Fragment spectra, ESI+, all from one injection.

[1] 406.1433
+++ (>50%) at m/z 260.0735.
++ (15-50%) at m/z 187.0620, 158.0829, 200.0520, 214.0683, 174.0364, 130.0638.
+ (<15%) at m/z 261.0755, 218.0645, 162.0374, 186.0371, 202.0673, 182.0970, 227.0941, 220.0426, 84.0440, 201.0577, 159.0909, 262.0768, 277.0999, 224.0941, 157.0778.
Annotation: Tentative formulas, best first: C19H24N3O5S+ (score 0.81, explains 90%). The first would be C19H23N3O5S as [M+H]+. Under C19H24N3O5S+: fragment formulas: 277.0999 C14H17N2O2S+, 260.0735 C14H14NO2S+, 220.0426 C11H10NO2S+, 214.0683 C13H12NS+, 202.0673 C12H12NS+, 200.0520 C12H10NS+, 186.0371 C11H8NS+, 182.0970 C13H12N+, 174.0364 C10H8NS+, 162.0374 C9H8NS+, 159.0909 C10H11N2+, 84.0440 C4H6NO+. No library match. It comes off at 4.2 min.

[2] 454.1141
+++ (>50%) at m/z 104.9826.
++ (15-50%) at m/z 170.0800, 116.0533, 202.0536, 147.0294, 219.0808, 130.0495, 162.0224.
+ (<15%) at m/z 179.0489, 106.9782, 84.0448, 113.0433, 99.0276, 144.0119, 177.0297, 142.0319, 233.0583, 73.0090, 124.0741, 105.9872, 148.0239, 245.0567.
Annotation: Small ions: 130.0495 C5H8NO3+, 84.0448 C4H6NO+. No confident formula. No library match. It comes off at 4.5 min.

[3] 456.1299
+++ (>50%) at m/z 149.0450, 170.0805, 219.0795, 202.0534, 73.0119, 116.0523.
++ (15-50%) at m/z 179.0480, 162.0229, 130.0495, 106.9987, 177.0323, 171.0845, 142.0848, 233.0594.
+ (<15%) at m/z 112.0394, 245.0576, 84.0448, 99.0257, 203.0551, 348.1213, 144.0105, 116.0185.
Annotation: Best ion formula, uncertain: C16H30N3O6S3+. Likely class: Carboxylic acids and derivatives. It comes off at 4.6 min.
Assigned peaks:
  84.0448 = C4H6NO+
  99.0257 = C5H7S+
  106.9987 = C3H7S2+
  112.0394 = C5H6NO2+
  116.0523 = C5H10NS+
  130.0495 = C5H8NO3+
  144.0105 = C5H6NO2S+
  170.0805 = C8H12NO3+
  202.0534 = C8H12NO3S+

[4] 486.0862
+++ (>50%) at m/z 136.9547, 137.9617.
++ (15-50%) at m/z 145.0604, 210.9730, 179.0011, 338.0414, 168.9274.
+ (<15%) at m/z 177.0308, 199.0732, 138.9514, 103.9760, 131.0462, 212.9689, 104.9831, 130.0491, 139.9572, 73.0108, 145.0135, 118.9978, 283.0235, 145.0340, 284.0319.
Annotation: Reads as inorganic or metal-containing ion. It comes off at 4.7 min.

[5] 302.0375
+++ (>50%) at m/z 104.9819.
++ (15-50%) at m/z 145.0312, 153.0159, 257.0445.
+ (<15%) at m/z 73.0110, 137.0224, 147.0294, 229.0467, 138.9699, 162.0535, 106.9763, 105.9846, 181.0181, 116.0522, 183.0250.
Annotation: No confident formula. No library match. It comes off at 4.8 min.

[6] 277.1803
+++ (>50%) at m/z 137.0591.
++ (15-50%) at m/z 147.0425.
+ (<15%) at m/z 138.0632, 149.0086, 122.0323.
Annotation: Best ion formula, uncertain: C17H25O3+. A better scan would help confirm this. It comes off at 6.7 min.
Assigned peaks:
  137.0591 = C8H9O2+

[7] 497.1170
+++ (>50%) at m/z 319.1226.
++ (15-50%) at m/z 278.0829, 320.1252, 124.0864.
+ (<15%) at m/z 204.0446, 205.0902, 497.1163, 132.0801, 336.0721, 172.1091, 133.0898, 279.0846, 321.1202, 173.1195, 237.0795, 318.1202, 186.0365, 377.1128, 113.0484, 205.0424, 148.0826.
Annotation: Small ions: 132.0801 C9H10N+, 124.0864 C6H10N3+. No confident formula. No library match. It comes off at 7.2 min.

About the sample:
Source given for the study: food metagenome
Acquired on: maXis
Extract: ethanol-water (19:1)
Food category: food_source_plant
Method: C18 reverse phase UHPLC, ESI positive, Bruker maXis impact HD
Material: Vegetables_pickled
Setting: solid material, frozen
Dataset: GFOP - Food - Beverage - Data set 1
Tags: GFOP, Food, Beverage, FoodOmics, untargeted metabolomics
